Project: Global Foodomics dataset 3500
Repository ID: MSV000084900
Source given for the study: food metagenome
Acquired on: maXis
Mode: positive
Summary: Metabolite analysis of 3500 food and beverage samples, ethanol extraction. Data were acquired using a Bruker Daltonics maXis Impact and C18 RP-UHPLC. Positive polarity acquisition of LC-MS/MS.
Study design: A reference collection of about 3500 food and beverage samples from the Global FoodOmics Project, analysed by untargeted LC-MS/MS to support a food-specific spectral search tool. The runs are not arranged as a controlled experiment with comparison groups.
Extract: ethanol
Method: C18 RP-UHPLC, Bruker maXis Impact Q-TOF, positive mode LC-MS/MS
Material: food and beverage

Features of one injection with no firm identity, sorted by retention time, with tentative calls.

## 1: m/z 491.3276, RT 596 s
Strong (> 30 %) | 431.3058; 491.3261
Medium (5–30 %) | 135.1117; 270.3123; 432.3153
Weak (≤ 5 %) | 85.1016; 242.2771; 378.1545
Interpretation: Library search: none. Formula: undetermined. Losses from the precursor: C2H4O2 to 431.3058. Low-mass fragments fit 135.1117 C5H15N2O2+, 85.1016 C6H13+.

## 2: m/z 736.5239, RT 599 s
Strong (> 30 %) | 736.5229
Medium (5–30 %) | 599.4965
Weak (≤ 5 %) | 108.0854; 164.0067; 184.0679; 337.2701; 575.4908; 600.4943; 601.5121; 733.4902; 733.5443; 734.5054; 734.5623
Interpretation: Tentative composition C40H76NNaO7P+.
Peak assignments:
164.0067 C2H8NNaO4P+
736.5229 precursor

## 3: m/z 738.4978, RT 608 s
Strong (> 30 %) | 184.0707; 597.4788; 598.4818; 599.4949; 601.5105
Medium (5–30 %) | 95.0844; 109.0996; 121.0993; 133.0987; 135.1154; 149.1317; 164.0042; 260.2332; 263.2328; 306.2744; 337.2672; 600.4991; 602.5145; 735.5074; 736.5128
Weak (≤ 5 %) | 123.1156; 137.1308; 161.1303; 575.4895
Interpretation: Tentative composition C41H71NO8P+. The selected precursor is its M+2 isotope peak.

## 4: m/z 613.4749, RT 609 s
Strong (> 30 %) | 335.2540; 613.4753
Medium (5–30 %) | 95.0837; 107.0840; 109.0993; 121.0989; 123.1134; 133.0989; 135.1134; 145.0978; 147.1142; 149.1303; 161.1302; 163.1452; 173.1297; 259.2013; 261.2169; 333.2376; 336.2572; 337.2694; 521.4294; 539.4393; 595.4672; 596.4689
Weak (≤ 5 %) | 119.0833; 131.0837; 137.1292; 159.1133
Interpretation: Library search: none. Formula: undetermined. Low-mass fragments fit 107.0840 C8H11+.

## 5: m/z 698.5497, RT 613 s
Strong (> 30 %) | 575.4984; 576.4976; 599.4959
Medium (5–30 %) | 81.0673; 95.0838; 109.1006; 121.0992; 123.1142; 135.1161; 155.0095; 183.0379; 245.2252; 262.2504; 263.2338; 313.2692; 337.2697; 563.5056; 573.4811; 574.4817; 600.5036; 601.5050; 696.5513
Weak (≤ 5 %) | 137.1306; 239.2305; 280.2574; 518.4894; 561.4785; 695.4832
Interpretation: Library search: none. Formula: undetermined. Low-mass fragments fit 135.1161 C10H15+, 109.1006 C8H13+.

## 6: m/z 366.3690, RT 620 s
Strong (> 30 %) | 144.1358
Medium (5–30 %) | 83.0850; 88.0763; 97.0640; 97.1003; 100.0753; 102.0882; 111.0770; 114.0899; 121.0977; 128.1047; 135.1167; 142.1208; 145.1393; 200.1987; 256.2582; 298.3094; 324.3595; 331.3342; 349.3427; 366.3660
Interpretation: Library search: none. Formula: undetermined. Low-mass fragments fit 135.1167 C10H15+, 100.0753 C5H10NO+, 97.1003 C7H13+, 83.0850 C6H11+.

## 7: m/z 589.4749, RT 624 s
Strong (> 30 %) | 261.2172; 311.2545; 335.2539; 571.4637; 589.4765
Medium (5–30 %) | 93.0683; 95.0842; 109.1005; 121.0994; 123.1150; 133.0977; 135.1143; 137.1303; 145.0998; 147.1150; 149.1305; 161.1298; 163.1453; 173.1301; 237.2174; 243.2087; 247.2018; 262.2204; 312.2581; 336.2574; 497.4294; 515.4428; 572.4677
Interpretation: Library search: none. Formula: undetermined. Low-mass fragments fit 145.0998 C11H13+, 109.1005 C8H13+, 95.0842 C7H11+.

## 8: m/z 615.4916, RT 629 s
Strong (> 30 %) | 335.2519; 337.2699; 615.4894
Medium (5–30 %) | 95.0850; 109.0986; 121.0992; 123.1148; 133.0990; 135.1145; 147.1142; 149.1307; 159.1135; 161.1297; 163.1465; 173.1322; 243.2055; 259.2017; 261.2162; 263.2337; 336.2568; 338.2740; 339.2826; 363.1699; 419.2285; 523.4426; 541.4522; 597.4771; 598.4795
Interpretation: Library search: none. Formula: undetermined. Losses from the precursor: H2O to 597.4771. Low-mass fragments fit 173.1322 C13H17+, 163.1465 C12H19+, 95.0850 C7H11+.

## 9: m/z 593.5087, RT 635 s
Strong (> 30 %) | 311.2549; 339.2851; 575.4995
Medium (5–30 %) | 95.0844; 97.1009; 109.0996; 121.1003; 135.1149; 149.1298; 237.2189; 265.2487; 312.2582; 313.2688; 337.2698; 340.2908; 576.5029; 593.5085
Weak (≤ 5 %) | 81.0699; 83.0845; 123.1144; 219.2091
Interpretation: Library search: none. Formula: undetermined. Low-mass fragments fit 121.1003 C9H13+, 97.1009 C7H13+, 95.0844 C7H11+.

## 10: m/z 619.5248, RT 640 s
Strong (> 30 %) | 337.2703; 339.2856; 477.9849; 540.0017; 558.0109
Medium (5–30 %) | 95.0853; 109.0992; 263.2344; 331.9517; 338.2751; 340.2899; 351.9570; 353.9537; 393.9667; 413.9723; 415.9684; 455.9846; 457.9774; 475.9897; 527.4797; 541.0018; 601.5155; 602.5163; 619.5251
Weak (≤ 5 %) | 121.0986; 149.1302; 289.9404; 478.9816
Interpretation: Tentative composition C39H71O5+. Some main peaks are unassigned, so the spectrum may be mixed.

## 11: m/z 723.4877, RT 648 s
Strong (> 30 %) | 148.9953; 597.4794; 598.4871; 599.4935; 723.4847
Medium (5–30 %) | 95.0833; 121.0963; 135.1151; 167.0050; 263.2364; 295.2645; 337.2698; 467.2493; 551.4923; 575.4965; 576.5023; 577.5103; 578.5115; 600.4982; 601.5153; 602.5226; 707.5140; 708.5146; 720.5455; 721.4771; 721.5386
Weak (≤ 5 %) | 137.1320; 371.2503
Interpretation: Tentative composition C39H73NaO8P+.

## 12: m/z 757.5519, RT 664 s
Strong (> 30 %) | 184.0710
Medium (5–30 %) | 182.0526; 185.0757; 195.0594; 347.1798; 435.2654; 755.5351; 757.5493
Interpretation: Tentatively the lipid PE 36:4 (C41H74NO8P, [M+NH4]+). Another ion of the same compound would help confirm this.
Peak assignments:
184.0710 C9H12O4+•
757.5493 precursor

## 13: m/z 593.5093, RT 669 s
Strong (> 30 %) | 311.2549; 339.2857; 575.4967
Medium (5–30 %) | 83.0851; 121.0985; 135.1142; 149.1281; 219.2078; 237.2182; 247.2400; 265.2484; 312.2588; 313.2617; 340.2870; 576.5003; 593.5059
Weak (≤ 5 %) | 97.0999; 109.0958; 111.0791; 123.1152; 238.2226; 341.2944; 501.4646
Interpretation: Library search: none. Formula: undetermined. Losses from the precursor: H2O to 575.4967. Low-mass fragments fit 83.0851 C6H11+.

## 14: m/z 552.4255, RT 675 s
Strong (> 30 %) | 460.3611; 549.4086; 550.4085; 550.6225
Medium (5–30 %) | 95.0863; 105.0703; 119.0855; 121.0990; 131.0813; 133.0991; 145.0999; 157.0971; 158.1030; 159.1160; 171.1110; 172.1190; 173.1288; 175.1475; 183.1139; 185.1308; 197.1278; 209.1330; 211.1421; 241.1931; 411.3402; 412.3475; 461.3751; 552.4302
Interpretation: Tentative composition C32H58NO6+. Some main peaks are unassigned, so the spectrum may be mixed.

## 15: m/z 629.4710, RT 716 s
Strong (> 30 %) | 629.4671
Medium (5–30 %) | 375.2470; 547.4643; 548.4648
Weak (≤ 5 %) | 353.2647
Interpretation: Tentative composition C37H66NaO6+.
Peak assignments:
375.2470 C21H36NaO4+
547.4643 C33H64NaO4+ loss of C4H2O2
629.4671 precursor
